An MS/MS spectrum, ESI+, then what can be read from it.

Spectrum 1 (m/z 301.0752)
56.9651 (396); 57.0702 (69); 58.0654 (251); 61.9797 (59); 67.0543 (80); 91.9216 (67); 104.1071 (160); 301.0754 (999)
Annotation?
Composition C18H15NaOP+; not identified further. Another ion of the same compound would help confirm this. tR 609 s.

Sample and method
Organism: Homo sapiens
MS platform: Q Exactive
Sample: material: plasma; clinical group: first episode psychosis
Data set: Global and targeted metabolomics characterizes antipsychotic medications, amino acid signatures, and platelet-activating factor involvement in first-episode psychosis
